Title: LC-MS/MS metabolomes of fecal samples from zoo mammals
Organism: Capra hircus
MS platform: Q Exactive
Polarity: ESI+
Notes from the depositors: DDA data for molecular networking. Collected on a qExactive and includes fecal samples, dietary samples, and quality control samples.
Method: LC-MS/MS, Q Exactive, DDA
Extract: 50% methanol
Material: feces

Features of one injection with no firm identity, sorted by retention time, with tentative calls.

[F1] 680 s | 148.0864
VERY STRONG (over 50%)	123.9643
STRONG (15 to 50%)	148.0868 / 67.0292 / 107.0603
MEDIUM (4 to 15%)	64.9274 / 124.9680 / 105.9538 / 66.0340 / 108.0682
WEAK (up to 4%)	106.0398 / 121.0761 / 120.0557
Ion formula probably C8H10N3+. Some main peaks are unassigned, so the spectrum may be mixed.

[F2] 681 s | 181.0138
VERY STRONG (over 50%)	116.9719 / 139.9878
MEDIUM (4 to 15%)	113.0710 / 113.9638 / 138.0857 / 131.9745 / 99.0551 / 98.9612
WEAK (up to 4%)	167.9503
Likely inorganic or metal-containing ion.

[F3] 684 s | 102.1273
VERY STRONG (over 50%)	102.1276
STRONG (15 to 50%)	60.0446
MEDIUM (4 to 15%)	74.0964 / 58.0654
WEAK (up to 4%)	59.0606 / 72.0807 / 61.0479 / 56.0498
Composition C6H16N+; not identified further.

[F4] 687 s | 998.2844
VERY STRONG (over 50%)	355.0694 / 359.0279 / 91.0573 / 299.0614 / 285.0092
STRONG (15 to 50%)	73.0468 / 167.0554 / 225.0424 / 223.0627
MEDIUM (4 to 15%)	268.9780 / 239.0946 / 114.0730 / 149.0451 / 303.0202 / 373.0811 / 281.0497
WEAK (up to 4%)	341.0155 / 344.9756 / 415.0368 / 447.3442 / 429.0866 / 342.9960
Likely siloxane background ion.

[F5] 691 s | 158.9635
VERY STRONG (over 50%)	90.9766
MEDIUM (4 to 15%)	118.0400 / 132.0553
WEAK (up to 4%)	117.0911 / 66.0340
Likely inorganic or metal-containing ion. This scan alone may not settle the call.

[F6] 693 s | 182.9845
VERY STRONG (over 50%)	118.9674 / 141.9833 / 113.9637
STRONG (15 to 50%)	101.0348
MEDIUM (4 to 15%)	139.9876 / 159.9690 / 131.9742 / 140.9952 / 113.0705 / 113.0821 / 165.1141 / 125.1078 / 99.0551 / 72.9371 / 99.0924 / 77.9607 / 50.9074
Likely inorganic or metal-containing ion.

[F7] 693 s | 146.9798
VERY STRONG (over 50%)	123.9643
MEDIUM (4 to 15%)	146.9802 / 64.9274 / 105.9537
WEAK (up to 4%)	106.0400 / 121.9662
Reads as magnesium adduct ion (MgC2H4N2O2Cl+).

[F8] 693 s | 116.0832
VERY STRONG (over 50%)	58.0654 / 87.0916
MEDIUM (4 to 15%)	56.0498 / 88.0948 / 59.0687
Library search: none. No formula scored well. By mass alone: 58.0654 C3H8N+, 56.0498 C3H6N+.

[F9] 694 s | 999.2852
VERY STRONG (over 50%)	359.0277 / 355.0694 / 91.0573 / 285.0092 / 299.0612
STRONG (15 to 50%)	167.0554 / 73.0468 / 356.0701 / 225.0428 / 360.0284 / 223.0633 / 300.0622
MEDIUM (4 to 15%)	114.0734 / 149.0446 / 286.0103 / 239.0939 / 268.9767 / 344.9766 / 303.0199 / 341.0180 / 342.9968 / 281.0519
Likely siloxane background ion.

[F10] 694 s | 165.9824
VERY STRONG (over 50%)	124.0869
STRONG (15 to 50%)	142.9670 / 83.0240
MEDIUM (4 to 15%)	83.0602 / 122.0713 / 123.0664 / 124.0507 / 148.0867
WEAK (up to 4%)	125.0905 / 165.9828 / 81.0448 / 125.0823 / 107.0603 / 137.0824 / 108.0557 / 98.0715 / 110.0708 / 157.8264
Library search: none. No formula scored well.

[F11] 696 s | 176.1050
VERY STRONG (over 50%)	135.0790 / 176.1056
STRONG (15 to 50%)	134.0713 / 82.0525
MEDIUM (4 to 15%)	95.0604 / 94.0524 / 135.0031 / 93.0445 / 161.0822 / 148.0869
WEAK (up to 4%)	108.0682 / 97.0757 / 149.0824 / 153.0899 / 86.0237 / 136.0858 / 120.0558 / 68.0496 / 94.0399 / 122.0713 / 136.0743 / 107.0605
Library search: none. No formula scored well. By mass alone: 134.0713 C7H8N3+.

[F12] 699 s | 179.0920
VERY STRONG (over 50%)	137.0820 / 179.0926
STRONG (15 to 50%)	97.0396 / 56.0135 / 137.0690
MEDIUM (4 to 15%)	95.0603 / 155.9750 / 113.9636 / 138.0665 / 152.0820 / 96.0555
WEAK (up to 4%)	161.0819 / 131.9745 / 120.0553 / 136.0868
Ion formula probably C8H11N4O+.
Assigned peaks: 179.0926 = precursor; 152.0820 = C7H10N3O+ (loss of HCN); 138.0665 = C6H8N3O+ (loss of C2H3N); 137.0820 = C6H9N4+ (loss of C2H2O); 97.0396 = C4H5N2O+ (loss of C4H6N2); 96.0555 = C4H6N3+ (loss of C4H5NO); 95.0603 = C5H7N2+ (loss of C3H4N2O); 56.0135 = C2H2NO+

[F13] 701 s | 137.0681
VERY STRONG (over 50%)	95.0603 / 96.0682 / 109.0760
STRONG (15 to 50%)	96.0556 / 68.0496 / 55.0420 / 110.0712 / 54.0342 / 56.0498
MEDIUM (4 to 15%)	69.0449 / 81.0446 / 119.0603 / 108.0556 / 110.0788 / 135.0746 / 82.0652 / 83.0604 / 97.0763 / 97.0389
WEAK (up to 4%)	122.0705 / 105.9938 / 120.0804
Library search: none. No formula scored well. By mass alone: 108.0556 C5H6N3+, 96.0556 C4H6N3+, 95.0603 C5H7N2+, 81.0446 C4H5N2+, 69.0449 C3H5N2+, 68.0496 C4H6N+, 56.0498 C3H6N+, 54.0342 C3H4N+.

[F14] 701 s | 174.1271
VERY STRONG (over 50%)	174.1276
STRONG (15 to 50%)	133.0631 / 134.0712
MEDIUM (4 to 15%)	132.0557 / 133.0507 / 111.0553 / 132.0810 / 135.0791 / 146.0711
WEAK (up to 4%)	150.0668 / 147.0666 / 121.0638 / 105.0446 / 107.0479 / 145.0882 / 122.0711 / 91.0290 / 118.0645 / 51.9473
Composition C12H16N+; not identified further. This scan alone may not settle the call.

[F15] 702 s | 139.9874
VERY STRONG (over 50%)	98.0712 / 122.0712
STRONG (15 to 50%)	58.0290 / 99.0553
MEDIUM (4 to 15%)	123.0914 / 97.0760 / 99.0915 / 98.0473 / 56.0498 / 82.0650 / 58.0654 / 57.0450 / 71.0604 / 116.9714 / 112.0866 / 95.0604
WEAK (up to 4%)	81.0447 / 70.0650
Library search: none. No formula scored well.

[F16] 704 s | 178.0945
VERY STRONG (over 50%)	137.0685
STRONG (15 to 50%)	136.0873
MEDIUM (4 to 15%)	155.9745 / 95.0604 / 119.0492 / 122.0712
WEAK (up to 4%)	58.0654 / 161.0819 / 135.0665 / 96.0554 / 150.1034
Ion formula probably C7H13N3NaO+. This scan alone may not settle the call.
Assigned peaks: 137.0685 = C5H10N2NaO+ (loss of C2H3N); 136.0873 = C7H10N3+ (loss of H3NaO); 122.0712 = C6H8N3+ (loss of CH5NaO); 95.0604 = C5H7N2+ (loss of C2H6NNaO)

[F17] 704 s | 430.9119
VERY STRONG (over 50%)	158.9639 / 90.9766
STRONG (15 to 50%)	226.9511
Reads as salt cluster ion (C6H6O12Na7+).

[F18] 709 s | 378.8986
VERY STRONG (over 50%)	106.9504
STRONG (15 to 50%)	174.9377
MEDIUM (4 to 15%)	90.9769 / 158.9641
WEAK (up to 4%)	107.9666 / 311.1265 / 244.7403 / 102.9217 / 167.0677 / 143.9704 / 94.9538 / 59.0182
Likely inorganic or metal-containing ion.

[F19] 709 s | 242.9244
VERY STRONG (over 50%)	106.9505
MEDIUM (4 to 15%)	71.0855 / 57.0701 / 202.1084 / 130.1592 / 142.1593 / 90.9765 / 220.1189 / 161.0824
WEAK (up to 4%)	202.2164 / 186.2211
Reads as salt cluster ion (C3HO4F3Na2K+).

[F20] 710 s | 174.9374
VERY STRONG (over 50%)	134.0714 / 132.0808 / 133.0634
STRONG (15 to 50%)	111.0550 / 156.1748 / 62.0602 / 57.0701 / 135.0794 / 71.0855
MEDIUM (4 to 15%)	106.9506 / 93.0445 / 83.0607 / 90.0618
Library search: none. No formula scored well.

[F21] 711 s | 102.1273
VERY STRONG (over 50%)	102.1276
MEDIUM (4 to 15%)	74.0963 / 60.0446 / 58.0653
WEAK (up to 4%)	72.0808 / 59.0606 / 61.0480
Likely Triethylamine, CCN(CC)CC (C6H15N, [M+H]+). Likely class: Organonitrogen compounds.
Candidates for C6H15N [M+H]+, with the chance of each: Triethylamine, CCN(CC)CC: 82%; something else: 18%
Assigned peaks: 102.1276 = precursor; 74.0963 = C4H12N+ (loss of C2H4); 72.0808 = C4H10N+ (loss of C2H6); 58.0653 = C3H8N+ (loss of C3H8)

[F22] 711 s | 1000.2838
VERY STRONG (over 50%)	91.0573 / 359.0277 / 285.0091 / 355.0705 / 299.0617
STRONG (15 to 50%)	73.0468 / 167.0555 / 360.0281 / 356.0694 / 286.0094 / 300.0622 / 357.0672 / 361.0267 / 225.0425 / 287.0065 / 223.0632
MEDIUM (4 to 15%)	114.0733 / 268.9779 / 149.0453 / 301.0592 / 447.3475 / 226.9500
Likely siloxane background ion.
